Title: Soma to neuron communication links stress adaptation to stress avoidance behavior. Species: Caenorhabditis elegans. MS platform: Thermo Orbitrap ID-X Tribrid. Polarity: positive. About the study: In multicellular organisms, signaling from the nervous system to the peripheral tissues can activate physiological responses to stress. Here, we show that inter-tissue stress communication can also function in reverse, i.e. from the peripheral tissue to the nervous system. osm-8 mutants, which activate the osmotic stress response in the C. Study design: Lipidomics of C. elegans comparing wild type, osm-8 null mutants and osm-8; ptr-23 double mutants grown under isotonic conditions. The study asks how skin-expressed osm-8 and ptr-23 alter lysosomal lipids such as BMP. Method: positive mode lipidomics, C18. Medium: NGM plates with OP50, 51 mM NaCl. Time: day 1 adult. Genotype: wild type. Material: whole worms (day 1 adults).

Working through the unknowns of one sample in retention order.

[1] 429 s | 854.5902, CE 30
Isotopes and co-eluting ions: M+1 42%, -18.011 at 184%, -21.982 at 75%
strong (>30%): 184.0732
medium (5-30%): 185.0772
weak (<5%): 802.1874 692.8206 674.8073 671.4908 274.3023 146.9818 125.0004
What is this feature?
A weak lead: PS 41:4, C47H84NO10P, [M+H]+. A better scan would help confirm this.
Fragment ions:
- 184.0732 = C5H15NO4P+

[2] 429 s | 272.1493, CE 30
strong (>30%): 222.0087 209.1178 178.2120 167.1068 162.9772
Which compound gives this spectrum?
Tentative composition C13H22NO5+. A better scan would help confirm this. The spectrum may be mixed.

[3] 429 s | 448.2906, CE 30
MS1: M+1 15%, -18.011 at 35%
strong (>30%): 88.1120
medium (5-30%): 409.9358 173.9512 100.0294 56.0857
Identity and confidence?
Fragments with one fitting formula: 88.1120 C5H14N+. Formula candidates: C22H42NO8+, score 0.09.

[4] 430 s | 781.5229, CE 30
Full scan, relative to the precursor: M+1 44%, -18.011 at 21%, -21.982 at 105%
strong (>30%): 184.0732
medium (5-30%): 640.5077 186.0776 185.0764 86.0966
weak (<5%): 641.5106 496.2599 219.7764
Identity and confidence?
Tentative composition C43H75NO9P+. The selected precursor is its M+1 isotope peak.

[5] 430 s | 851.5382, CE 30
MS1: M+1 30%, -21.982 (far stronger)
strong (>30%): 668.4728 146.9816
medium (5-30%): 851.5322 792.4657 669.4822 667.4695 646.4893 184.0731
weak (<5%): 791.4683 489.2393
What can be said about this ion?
Likely the lipid PC 40:9 (C48H78NO8P, [M+Na]+). The selected precursor is its M+1 isotope peak.

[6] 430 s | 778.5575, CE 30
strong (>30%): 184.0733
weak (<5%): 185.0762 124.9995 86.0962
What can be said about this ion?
Ion C41H81NO10P+, likely [M+H]+ of C41H80NO10P; structure open. Class: Glycerophospholipids. The spectrum may be mixed.
Fragment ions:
- 184.0733 = C5H15NO4P+

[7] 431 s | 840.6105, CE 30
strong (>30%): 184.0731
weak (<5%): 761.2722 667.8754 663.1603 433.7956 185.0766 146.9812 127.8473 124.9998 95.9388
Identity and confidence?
Tentative composition C47H87NO9P+. The spectrum may be mixed.
Fragment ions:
- 184.0731 = C5H15NO4P+

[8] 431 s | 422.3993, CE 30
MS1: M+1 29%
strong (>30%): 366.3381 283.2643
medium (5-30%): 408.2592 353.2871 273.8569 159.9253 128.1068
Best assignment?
Tentative composition C27H52NO2+. A better scan would help confirm this.

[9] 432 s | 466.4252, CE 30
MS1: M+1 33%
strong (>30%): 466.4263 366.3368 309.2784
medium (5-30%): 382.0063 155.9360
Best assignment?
Tentative composition C29H56NO3+.
Fragment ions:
- 466.4263 = C29H56NO3+ (precursor)
- 366.3368 = C23H44NO2+
- 309.2784 = C20H37O2+

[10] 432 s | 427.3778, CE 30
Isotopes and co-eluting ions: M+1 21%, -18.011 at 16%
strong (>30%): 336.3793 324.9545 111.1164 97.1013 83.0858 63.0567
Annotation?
Tentative composition C26H51O4+.
Ranked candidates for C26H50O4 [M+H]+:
- 5% 2-acetyloxy-22-methyltricosanoic acid, CC(=O)OC(CCCCCCCCCCCCCCCCCCCC(C)C)C(=O)O
- 5% CCCCCCCCCCCCCCCC(=O)OC(CCCCCCCC)C(=O)O (in silico)
- 4% 2-(acetyloxy)tetracosanoic acid, CCCCCCCCCCCCCCCCCCCCCCC(OC(C)=O)C(=O)O
- 4% methyl (2R)-2-acetyloxytricosanoate, CCCCCCCCCCCCCCCCCCCCCC(OC(C)=O)C(=O)OC
- 4% Hexacosanedioate, O=C(O)CCCCCCCCCCCCCCCCCCCCCCCCC(=O)O
- 78% something else
Fragment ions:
- 111.1164 = C8H15+
- 97.1013 = C7H13+
- 83.0858 = C6H11+

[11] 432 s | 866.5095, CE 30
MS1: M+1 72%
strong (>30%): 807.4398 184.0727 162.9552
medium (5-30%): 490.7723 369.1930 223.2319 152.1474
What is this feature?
Likely the lipid PC 40:9 (C48H78NO8P, [M+K]+). Another ion of the same compound would help confirm this.
Fragment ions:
- 369.1930 = C22H27NO4+•
- 162.9552 = C2H5KO4P+

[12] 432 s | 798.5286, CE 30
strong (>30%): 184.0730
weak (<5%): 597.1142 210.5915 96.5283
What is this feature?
Tentative composition C43H77NO10P+. A better scan would help confirm this. The spectrum may be mixed.
Fragment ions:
- 184.0730 = C5H15NO4P+

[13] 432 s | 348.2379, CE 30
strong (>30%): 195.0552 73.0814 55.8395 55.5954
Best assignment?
Tentative composition C17H34NO6+. A better scan would help confirm this. Much of the strong signal is not assigned to this ion. The spectrum may be mixed.

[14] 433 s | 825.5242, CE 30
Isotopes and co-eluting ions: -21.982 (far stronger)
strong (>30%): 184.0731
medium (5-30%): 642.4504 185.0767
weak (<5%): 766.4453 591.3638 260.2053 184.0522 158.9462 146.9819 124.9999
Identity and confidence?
Tentative composition C46H76NNaO8P+. Class: Glycerophospholipids. The selected precursor is its M+1 isotope peak.

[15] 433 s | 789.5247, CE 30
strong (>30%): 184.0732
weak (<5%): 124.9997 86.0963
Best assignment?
Tentative composition C45H75NO8P+. Class: Glycerophospholipids. The selected precursor is its M+1 isotope peak.

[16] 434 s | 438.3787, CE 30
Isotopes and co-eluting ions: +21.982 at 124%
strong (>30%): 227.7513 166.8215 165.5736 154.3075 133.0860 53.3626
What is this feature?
Tentative composition C23H52NO6+. A better scan would help confirm this. Much of the strong signal is not assigned to this ion.

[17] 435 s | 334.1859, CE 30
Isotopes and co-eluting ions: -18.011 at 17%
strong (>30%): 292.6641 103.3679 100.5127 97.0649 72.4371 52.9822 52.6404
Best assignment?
The ion is C15H28NO7+. A better scan would help confirm this. Much of the strong signal is not assigned to this ion.

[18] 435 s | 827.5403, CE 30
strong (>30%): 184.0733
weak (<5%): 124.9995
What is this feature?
[M+H]+ of PC 40:10, C48H76NO8P. The selected precursor is its M+1 isotope peak.

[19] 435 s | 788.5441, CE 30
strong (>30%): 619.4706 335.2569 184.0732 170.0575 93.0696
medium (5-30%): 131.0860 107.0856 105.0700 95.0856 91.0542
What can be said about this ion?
Fragments with one fitting formula: 107.0856 C8H11+, 105.0700 C8H9+, 95.0856 C7H11+, 93.0696 C7H9+, 91.0542 C7H7+. Possible markers: 91.0542 (benzyl or tropylium). The spectrum may be mixed.

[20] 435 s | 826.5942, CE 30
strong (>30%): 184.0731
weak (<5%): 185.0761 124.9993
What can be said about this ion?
Tentative composition C46H85NO9P+. The spectrum may be mixed.
Fragment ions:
- 184.0731 = C5H15NO4P+

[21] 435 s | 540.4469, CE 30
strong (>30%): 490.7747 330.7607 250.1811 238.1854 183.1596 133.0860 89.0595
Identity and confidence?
Tentative composition C28H62NO8+. Much of the strong signal is not assigned to this ion.

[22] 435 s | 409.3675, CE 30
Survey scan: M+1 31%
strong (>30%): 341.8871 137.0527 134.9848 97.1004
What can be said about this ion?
Tentative composition C26H49O3+. Another ion of the same compound would help confirm this. Much of the strong signal is not assigned to this ion.

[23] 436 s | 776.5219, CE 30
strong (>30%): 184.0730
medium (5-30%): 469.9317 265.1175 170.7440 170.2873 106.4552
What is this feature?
Ion C44H75NO8P+, likely [M+H]+ of C44H74NO8P; structure open.
Fragment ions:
- 184.0730 = C5H15NO4P+

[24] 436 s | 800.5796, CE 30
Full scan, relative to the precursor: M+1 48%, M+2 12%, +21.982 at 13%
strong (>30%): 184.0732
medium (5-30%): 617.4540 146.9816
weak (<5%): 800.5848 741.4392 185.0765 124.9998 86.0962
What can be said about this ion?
Ion C44H83NO9P+, likely [M+H]+ of C44H82NO9P; structure open.
Fragment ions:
- 800.5848 = C44H83NO9P+ (precursor)
- 617.4540 = C34H66O7P+
- 184.0732 = C5H15NO4P+
- 86.0962 = C5H12N+

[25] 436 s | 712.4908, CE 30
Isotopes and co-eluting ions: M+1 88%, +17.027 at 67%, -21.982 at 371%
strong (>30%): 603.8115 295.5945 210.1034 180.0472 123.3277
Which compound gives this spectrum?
Tentative composition C39H71NO8P+. A better scan would help confirm this. Much of the strong signal is not assigned to this ion.

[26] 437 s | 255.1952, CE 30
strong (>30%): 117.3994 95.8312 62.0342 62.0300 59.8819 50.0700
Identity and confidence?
Tentative composition C15H27O3+. Much of the strong signal is not assigned to this ion. The spectrum may be mixed.

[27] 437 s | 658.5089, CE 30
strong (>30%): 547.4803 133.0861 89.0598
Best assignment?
Tentative composition C33H72NO11+.
Fragment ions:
- 133.0861 = C6H13O3+
- 89.0598 = C4H9O2+

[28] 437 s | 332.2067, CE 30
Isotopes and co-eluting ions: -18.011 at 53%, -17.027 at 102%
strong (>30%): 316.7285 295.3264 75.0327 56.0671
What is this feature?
Tentative composition C16H30NO6+. A better scan would help confirm this. Much of the strong signal is not assigned to this ion.

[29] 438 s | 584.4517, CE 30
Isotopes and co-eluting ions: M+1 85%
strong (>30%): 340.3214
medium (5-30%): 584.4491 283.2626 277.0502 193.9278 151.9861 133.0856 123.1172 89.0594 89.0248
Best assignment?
Fragments with one fitting formula: 133.0856 C6H13O3+, 89.0594 C4H9O2+.

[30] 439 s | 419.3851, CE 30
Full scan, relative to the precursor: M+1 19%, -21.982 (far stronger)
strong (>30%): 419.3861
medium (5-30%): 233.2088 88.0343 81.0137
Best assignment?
The ion is C26H52NaO2+. Another ion of the same compound would help confirm this.

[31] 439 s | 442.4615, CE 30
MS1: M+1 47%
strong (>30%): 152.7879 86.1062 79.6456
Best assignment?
Tentative composition C28H60NO2+. A better scan would help confirm this. Much of the strong signal is not assigned to this ion.

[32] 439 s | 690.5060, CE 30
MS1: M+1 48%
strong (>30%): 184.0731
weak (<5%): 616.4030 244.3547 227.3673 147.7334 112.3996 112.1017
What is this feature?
Ion C37H73NO8P+, likely [M+H]+ of C37H72NO8P; structure open. Class: Glycerophospholipids.
Fragment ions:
- 184.0731 = C5H15NO4P+

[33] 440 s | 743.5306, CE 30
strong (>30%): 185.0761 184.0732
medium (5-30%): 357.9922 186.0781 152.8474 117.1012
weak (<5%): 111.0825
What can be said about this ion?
Tentative composition C40H76N2O8P+.
Fragment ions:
- 184.0732 = C5H15NO4P+
- 117.1012 = C5H13N2O+

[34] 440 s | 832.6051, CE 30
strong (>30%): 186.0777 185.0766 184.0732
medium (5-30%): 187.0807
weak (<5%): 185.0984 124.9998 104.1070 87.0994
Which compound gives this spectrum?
A weak lead: PS 39:1, C45H86NO10P, [M+H]+. A better scan would help confirm this. The spectrum may be mixed.
Fragment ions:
- 184.0732 = C5H15NO4P+
